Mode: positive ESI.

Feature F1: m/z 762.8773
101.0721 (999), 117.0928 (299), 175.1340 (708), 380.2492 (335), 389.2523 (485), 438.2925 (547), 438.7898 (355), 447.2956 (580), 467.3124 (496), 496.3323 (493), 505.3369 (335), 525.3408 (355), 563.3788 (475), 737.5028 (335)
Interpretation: Small ions: 117.0928 C6H13O2+, 101.0721 C4H9N2O+. Eluted at 11.3 min.

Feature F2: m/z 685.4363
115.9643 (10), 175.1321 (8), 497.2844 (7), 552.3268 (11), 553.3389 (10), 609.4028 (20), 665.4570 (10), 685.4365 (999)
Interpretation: Likely Tris(2,4-di-tert-butylphenyl)phosphate, CC(C)(C)c1ccc(OP(=O)(Oc2ccc(C(C)(C)C)cc2C(C)(C)C)Oc2ccc(C(C)(C)C)cc2C(C)(C)C)c(C(C)(C)C)c1 (C42H63O4P, [M+Na]+). Class: Organic phosphoric acids and derivatives. Another ion of the same compound would help confirm this. Estimated probability 0.72. Eluted at 11.4 min.

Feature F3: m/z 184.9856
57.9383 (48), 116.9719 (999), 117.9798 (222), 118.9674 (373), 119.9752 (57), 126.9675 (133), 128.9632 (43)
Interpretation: Reads as inorganic or metal-containing ion. Estimated probability 0.80. Eluted at 11.5 min.

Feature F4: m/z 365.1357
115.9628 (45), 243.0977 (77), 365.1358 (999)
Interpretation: Best ion formula, uncertain: C20H22NaO5+. This scan alone may not settle the call. Estimated probability 0.82. Eluted at 11.8 min.
Assigned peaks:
- 243.0977: C13H16NaO3+ loss of C7H6O2
- 365.1358: precursor

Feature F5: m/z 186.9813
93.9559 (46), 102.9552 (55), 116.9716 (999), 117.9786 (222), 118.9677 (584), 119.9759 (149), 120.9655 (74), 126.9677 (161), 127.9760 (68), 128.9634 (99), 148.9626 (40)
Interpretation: Reads as inorganic or metal-containing ion. Estimated probability 0.80. Eluted at 11.8 min.

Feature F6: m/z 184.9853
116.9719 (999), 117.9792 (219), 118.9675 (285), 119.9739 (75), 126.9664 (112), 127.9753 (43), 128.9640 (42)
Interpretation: Reads as inorganic or metal-containing ion. Estimated probability 0.80. Eluted at 12.0 min.

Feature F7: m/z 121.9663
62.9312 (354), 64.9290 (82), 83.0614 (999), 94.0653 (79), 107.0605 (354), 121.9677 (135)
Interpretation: Reads as inorganic or metal-containing ion. This scan alone may not settle the call. Estimated probability 0.71. Eluted at 12.2 min.

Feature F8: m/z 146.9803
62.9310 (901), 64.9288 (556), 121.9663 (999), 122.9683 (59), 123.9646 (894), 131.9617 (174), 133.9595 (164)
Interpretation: Reads as inorganic or metal-containing ion. Estimated probability 0.80. Eluted at 12.2 min.

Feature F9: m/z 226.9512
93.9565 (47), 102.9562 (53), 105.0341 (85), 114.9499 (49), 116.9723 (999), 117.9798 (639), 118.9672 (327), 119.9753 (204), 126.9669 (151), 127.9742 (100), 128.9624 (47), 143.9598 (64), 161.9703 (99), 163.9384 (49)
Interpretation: Reads as inorganic or metal-containing ion. Estimated probability 0.80. Eluted at 12.2 min.

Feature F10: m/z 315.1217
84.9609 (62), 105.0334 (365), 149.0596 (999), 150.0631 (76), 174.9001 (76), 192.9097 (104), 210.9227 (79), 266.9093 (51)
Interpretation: Tentatively Diethylene glycol dibenzoate, O=C(OCCOCCOC(=O)c1ccccc1)c1ccccc1 (C18H18O5, [M+H]+). This scan alone may not settle the call. Estimated probability 0.56. Eluted at 12.4 min.
Assigned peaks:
- 105.0334: C7H5O+
- 149.0596: C9H9O2+ loss of C9H10O3
Candidates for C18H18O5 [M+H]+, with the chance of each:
- 56% Diethylene glycol dibenzoate, O=C(OCCOCCOC(=O)c1ccccc1)c1ccccc1
- 44% other

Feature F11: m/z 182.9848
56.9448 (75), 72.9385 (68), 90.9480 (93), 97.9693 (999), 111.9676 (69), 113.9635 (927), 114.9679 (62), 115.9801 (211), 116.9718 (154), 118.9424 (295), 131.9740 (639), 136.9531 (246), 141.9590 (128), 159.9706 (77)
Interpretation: Reads as inorganic or metal-containing ion. Estimated probability 0.80. Eluted at 12.4 min.

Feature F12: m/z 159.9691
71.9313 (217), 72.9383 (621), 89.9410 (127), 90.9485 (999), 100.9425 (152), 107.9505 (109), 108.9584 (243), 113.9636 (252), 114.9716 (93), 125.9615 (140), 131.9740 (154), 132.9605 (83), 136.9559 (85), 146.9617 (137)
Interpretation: Reads as inorganic or metal-containing ion. Estimated probability 0.80. Eluted at 12.5 min.

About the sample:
Mass spectrometer: maXis
Sample metadata: run type: blank; method: C18 RP-UPLC maXis Impact positive mode
Keywords: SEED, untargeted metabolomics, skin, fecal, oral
